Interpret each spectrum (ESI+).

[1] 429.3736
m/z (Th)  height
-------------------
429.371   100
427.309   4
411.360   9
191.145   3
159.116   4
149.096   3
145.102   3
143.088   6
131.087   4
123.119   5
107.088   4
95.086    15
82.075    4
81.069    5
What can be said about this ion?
Tentative composition C29H49O2+. RT 8.2 min.

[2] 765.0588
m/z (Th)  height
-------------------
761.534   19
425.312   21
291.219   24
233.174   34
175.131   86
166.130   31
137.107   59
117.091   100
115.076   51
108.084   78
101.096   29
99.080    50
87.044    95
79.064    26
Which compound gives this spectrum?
Small ions: 137.107 C8H13N2+, 117.091 C6H13O2+, 115.076 C6H11O2+, 101.096 C6H13O+, 87.044 C4H7O2+. RT 8.4 min.

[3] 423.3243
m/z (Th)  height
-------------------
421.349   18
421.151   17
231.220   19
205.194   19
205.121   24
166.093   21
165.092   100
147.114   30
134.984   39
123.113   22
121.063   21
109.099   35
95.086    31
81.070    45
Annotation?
Tentative composition C29H43O2+. A better scan would help confirm this. Some main peaks are unassigned, so the spectrum may be mixed. RT 8.5 min.

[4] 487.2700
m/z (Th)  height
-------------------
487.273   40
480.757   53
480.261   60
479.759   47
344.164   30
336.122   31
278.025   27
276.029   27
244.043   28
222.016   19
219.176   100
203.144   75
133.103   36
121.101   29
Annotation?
Small ions: 121.101 C9H13+. RT 8.6 min.

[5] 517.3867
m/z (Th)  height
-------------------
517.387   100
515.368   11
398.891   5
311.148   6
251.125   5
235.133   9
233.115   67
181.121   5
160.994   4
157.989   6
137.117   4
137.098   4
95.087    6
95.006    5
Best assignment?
Likely formula C30H54O5 ([M+Na]+, ion C30H54NaO5+). A better scan would help confirm this. RT 8.6 min.
Peaks:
- 517.387 precursor
- 251.125 C12H20NaO4+
- 235.133 C14H19O3+
- 233.115 C12H18NaO3+
- 181.121 C11H17O2+

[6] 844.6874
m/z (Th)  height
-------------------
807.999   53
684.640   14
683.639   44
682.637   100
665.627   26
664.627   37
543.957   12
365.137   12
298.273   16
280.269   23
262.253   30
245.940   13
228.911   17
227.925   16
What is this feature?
Tentative composition C48H94NO10+. A better scan would help confirm this. RT 8.7 min.

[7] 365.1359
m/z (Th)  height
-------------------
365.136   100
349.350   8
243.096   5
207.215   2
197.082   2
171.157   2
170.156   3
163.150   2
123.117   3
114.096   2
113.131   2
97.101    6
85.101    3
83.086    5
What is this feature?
Tentative composition C20H22NaO5+. RT 8.7 min.

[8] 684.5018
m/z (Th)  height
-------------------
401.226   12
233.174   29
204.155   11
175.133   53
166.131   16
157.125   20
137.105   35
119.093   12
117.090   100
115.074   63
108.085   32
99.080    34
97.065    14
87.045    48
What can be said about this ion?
Small ions: 99.080 C6H11O+, 97.065 C6H9O+. RT 9.0 min.

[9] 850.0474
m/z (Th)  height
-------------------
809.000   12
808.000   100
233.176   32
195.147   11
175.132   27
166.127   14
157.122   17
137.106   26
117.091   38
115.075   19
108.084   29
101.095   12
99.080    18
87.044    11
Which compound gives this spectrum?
Neutral losses: C3H6 to 808.000. Small ions: 117.091 C6H13O2+, 115.075 C6H11O2+, 87.044 C4H7O2+. RT 9.0 min.

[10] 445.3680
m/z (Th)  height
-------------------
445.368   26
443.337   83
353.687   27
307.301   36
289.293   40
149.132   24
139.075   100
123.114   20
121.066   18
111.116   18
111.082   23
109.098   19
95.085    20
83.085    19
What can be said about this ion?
Tentative composition C29H49O3+. Some main peaks are unassigned, so the spectrum may be mixed. RT 9.1 min.

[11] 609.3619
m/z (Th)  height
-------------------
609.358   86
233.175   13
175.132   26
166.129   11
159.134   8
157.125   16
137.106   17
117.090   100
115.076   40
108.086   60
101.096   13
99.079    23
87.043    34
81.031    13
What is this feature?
Small ions: 115.076 C6H11O2+, 101.096 C6H13O+. RT 9.6 min.

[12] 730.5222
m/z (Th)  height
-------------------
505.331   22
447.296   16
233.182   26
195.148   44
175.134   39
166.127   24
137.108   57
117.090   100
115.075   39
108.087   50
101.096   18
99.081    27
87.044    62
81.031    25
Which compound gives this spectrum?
Small ions: 115.075 C6H11O2+, 101.096 C6H13O+, 99.081 C6H11O+, 87.044 C4H7O2+. RT 9.9 min.

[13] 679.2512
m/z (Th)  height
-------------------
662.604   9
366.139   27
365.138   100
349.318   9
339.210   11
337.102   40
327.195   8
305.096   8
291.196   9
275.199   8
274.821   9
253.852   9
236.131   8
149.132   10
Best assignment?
Small ions: 149.132 C11H17+. RT 9.9 min.

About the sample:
Organism or sample type: Homo sapiens
Acquired on: maXis
Study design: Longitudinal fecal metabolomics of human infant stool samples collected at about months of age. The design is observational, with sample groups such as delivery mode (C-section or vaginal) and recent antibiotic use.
Treatment: antibiotic use within <1 month
Material: stool
Extract: 90% EtOH
Clinical group: vaginal birth
Project: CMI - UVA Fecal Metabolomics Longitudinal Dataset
Keywords: CMI, GNPS, Fecal, Metabolomics
